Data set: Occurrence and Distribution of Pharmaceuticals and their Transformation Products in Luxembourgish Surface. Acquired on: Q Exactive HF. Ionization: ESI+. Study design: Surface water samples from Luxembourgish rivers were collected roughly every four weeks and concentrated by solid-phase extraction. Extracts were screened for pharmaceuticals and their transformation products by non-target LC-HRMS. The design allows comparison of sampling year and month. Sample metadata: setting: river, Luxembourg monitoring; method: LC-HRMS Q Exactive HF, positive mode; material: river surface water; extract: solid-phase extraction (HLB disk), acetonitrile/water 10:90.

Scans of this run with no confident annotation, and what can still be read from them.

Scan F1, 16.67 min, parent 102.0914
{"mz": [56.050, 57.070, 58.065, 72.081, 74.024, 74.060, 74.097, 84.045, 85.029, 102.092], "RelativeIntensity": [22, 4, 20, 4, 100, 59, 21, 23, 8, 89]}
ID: The ion is C5H12NO+.

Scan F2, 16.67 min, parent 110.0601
{"mz": [67.054, 68.058, 81.070, 82.041, 82.065, 82.073, 92.050, 95.037, 96.045, 110.060], "RelativeIntensity": [6, 9, 2, 1, 5, 4, 1, 2, 10, 100], "label": ["C5H7+ loss of HNCO", "", "", "", "C5H8N+ loss of CO", "", "C6H6N+ loss of H2O", "C5H5NO+•", "C5H6NO+ loss of CH2", "precursor"]}
ID: Likely formula C6H7NO ([M+H]+, ion C6H8NO+).
Chance of each structure: 1-Methyl-2-pyridone, Cn1ccccc1=O as [M+H]+ 0.27; 1-methylpyridin-1-ium-3-ol, C[n+]1cccc(O)c1 as [M]+ 0.04; other 0.69

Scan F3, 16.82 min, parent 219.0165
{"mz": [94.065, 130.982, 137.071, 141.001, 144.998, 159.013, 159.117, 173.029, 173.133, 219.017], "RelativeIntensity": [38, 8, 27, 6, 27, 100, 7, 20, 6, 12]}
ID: Formula: undetermined. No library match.

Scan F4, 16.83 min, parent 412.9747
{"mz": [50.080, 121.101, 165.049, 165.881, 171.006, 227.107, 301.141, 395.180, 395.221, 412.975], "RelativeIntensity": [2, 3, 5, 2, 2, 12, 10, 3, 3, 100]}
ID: Fragments with one fitting formula: 121.101 C9H13+. Formula: undetermined. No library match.

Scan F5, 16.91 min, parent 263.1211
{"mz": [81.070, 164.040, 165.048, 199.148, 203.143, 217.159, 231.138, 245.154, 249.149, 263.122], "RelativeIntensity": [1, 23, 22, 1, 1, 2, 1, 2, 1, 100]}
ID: Ranked ion formulas (unconfirmed): C14H19N2OS+ 0.64. If C14H19N2OS+: assigned ions: 203.143 C14H19O+, 165.048 C8H9N2S+, 81.070 C6H9+. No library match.

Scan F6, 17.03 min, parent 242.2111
{"mz": [71.049, 81.070, 83.086, 93.070, 95.086, 109.101, 175.149, 210.186, 225.185, 242.212], "RelativeIntensity": [23, 17, 11, 9, 22, 15, 13, 28, 13, 100], "label": ["C4H7O+ loss of C10H21NO", "C6H9+ loss of C8H19NO2", "C6H11+ loss of C8H17NO2", "C7H9+ loss of C7H19NO2", "C7H11+ loss of C7H17NO2", "C8H13+ loss of C6H15NO2", "C13H19+ loss of CH9NO2", "C13H24NO+ loss of CH4O", "C14H25O2+ loss of NH3", "precursor"]}
ID: Tentatively methyl (Z)-13-aminotridec-8-enoate, COC(=O)CCCCCCC=CCCCCN or a related isomer (C14H27NO2, [M+H]+).
Chance of each structure for C14H27NO2 [M+H]+: methyl (Z)-13-aminotridec-8-enoate, COC(=O)CCCCCCC=CCCCCN 0.52; other 0.48

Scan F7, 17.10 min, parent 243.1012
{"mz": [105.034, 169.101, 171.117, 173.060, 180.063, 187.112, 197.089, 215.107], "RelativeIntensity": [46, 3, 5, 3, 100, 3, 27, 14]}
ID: Tentative composition C15H15O3+. Some main peaks are unassigned, so the spectrum may be mixed.

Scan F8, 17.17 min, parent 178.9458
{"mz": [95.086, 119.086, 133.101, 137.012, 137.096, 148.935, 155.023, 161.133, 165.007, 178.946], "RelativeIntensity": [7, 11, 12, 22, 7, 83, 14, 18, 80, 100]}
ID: Neutral losses: CH2O to 148.935. Formula: undetermined. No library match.

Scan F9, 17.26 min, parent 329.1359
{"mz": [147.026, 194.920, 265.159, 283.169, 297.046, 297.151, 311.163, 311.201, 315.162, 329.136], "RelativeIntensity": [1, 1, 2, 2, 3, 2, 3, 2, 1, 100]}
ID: Tentative composition C17H22NaO5+.

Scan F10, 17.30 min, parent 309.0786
{"mz": [231.092, 232.100, 245.107, 273.102, 291.141, 309.079], "RelativeIntensity": [14, 23, 1, 15, 1, 100], "label": ["C16H11N2+ loss of C2H3ClO", "C16H12N2+•", "", "C18H13N2O+ loss of HCl", "", "precursor"]}
ID: Likely formula C18H13ClN2O ([M+H]+, ion C18H14ClN2O+).
Chance of each structure for C18H13ClN2O [M+H]+: 2-chloro-1-[2-(1H-indol-2-yl)-1H-indol-3-yl]ethanone, O=C(CCl)c1c(-c2cc3ccccc3[nH]2)[nH]c2ccccc12 0.28; 6-chloro-3-[(1-methylindol-3-yl)methylidene]-1H-indol-2-one, Cn1cc(C=C2C(=O)Nc3cc(Cl)ccc32)c2ccccc21 0.08; O=c1[nH]cc2cnc(C3=CCCC=C3)c3cc(Cl)ccc3c1-2 0.06; other 0.58

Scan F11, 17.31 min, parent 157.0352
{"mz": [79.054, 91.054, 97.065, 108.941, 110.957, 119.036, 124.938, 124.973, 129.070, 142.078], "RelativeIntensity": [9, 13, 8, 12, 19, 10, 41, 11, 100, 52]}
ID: Tentative composition C4H13O2S2+. This ion alone may not settle the call.

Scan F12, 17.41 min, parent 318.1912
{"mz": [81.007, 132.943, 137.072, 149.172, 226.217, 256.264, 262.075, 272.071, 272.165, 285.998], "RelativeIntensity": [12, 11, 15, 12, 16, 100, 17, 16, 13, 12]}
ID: Fragments with one fitting formula: 137.072 C7H9N2O+. Formula: undetermined. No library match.

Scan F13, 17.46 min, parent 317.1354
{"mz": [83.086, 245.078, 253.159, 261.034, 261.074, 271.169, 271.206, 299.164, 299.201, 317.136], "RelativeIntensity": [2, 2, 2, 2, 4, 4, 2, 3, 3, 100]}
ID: Tentative composition C16H22NaO5+. This ion alone may not settle the call.

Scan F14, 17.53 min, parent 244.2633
{"mz": [57.070, 62.060, 71.086, 85.101, 113.035, 180.063, 181.067, 197.090, 198.094, 244.264], "RelativeIntensity": [19, 35, 15, 11, 1, 9, 42, 2, 11, 100], "label": ["C4H9+ loss of C11H25NO", "C2H8NO+ loss of C13H26", "C5H11+ loss of C10H23NO", "C6H13+ loss of C9H21NO", "", "", "", "", "", "precursor"]}
ID: Likely formula C15H33NO ([M+H]+, ion C15H34NO+).
Chance of each structure for C15H33NO [M+H]+: 2-(tridecan-2-ylamino)ethanol, CCCCCCCCCCCC(C)NCCO 0.15; other 0.85

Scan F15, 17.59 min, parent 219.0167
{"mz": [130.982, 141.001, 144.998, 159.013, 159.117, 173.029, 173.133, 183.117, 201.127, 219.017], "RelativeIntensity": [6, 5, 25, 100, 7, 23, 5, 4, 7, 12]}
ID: Formula: undetermined. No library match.

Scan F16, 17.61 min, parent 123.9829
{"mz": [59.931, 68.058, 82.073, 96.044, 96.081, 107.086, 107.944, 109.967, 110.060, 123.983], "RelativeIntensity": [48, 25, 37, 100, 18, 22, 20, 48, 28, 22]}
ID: Formula: undetermined. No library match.

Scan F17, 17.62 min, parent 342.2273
{"mz": [76.039, 95.086, 123.081, 125.096, 175.148, 182.118, 189.112, 193.159, 249.185, 267.196], "RelativeIntensity": [62, 47, 29, 57, 26, 35, 100, 34, 52, 27], "label": ["C2H6NO2+", "C7H11+", "C8H11O+", "C8H13O+", "C13H19+ loss of C5H13NO5", "C10H16NO2+ loss of C8H16O3", "C9H17O4+ loss of C9H15NO", "C13H21O+ loss of C5H11NO4", "C16H25O2+ loss of C2H7NO3", "C16H27O3+ loss of C2H5NO2"]}
ID: A weak lead: FA 16:2;O2 amide of glycine, C18H31NO5, [M+H]+.

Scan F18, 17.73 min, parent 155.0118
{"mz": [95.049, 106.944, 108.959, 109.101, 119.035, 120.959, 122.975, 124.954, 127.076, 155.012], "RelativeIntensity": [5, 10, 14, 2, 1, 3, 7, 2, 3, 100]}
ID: Reads as iron adduct ion (FeCH11N2O3+).

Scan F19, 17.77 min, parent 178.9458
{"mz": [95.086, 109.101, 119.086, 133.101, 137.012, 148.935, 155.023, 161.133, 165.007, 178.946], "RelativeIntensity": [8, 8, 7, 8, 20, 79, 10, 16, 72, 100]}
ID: Neutral losses: CH2O to 148.935. Formula: undetermined. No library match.

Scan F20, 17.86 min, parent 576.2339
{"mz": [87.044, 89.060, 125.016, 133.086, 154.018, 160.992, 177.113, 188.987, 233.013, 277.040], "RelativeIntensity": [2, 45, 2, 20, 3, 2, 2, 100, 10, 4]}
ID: Fragments with one fitting formula: 133.086 C6H13O3+, 89.060 C4H9O2+. Often a marker: 133.086 (polyethylene glycol unit), 89.060 (polyethylene glycol unit); isomers are possible. Ranked ion formulas (unconfirmed): C22H44NO12P2+ 0.24. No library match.

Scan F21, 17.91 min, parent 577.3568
{"mz": [89.060, 90.063, 133.086, 134.090, 188.987, 189.991, 233.013, 234.017, 505.335, 577.357], "RelativeIntensity": [12, 2, 5, 2, 24, 11, 2, 2, 63, 100], "label": ["C4H9O2+", "", "C6H13O3+", "", "C2H5O10+", "", "", "", "C24H50NaO9+ loss of C3H4O2", "precursor"]}
ID: Tentatively CCCCCCCCOCCOCCOCCOCCOCCOCCOCCOCCOCCC(=O)O (C27H54O11, [M+Na]+).
Chance of each structure for C27H54O11 [M+Na]+: CCCCCCCCOCCOCCOCCOCCOCCOCCOCCOCCOCCC(=O)O 0.50; other 0.50

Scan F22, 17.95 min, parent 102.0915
{"mz": [56.050, 57.070, 58.065, 74.024, 74.060, 74.097, 84.045, 85.029, 88.039, 102.091], "RelativeIntensity": [22, 4, 21, 100, 61, 17, 22, 8, 2, 98], "label": ["C3H6N+ loss of C2H6O", "", "C3H8N+ loss of C2H4O", "", "C3H8NO+ loss of C2H4", "C4H12N+ loss of CO", "", "", "", "precursor"]}
ID: The ion is C5H12NO+.

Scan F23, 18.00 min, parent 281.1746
{"mz": [57.070, 62.982, 123.081, 165.091, 183.102, 221.154, 225.113, 281.174], "RelativeIntensity": [23, 2, 3, 100, 10, 21, 7, 28], "label": ["C4H9+", "", "", "C10H13O2+ loss of C6H12O2", "C10H15O3+ loss of C6H10O", "C14H21O2+ loss of C2H4O2", "C12H17O4+ loss of C4H8", "precursor"]}
ID: Likely formula C16H24O4 ([M+H]+, ion C16H25O4+).

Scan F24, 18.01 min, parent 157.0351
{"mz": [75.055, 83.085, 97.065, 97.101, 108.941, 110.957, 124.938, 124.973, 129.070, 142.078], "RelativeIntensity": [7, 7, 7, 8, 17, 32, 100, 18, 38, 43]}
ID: Tentative composition C4H13O2S2+. This ion alone may not settle the call.

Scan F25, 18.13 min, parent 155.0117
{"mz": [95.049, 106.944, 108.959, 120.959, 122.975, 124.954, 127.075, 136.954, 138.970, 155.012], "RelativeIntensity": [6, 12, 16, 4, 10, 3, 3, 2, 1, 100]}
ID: Reads as iron adduct ion (FeCH11N2O3+).

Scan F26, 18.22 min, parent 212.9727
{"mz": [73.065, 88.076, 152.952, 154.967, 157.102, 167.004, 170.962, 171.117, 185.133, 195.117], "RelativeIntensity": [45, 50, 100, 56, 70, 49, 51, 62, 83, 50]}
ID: Neutral losses: C2H2O to 170.962, C2H4O2 to 152.952. Formula: undetermined. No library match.

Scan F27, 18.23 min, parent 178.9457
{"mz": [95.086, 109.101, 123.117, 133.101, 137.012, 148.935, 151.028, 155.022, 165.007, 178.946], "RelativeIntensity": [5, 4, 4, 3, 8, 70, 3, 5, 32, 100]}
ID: Neutral losses: CH2O to 148.935. Formula: undetermined. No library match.

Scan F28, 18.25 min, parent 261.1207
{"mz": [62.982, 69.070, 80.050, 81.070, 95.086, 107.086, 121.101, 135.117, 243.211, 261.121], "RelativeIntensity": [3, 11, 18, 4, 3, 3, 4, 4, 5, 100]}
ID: Fragments with one fitting formula: 135.117 C10H15+, 121.101 C9H13+, 107.086 C8H11+, 95.086 C7H11+, 81.070 C6H9+, 80.050 C5H6N+, 69.070 C5H9+. Formula: undetermined. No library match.

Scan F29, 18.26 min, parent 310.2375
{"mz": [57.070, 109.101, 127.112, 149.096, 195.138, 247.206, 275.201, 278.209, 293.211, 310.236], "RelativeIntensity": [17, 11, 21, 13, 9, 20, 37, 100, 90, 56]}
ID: Neutral losses: NH3 to 293.211, H2O + NH3 to 275.201. Fragments with one fitting formula: 149.096 C10H13O+, 127.112 C8H15O+, 109.101 C8H13+, 57.070 C4H9+. Formula: undetermined. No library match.

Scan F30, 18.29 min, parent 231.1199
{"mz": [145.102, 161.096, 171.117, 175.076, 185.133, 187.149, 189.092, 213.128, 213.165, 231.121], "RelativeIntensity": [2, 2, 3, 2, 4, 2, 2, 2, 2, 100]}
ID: Fragments with one fitting formula: 171.117 C13H15+, 145.102 C11H13+. Formula: undetermined. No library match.

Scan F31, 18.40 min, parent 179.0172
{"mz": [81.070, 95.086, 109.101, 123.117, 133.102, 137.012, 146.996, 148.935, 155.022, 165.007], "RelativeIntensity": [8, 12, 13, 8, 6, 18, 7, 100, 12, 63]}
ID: The ion is C4H12NaO2S2+. This ion alone may not settle the call.

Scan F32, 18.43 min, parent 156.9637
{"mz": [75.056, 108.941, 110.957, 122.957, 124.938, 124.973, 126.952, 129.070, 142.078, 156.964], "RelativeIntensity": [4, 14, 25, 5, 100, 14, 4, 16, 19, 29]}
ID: Likely inorganic or metal-containing ion.

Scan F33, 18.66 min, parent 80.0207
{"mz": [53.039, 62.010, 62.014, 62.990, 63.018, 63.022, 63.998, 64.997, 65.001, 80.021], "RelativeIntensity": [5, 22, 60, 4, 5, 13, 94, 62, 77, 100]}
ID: Neutral losses: H2O to 62.010. Formula: undetermined. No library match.

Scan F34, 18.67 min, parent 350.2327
{"mz": [81.070, 83.086, 95.086, 97.101, 109.101, 111.117, 123.117, 321.316, 333.315, 350.230], "RelativeIntensity": [24, 39, 40, 32, 25, 20, 21, 55, 23, 100], "label": ["C6H9+", "C6H11+", "C7H11+", "C7H13+", "C8H13+", "C8H15+", "C9H15+", "", "", "precursor"]}
ID: Tentative composition C20H32NO4+. This scan alone may not settle the call.
Chance of each structure for C20H31NO4 [M+H]+: (4-nitrophenyl) tetradecanoate, CCCCCCCCCCCCCC(=O)Oc1ccc([N+](=O)[O-])cc1 0.13; other 0.87
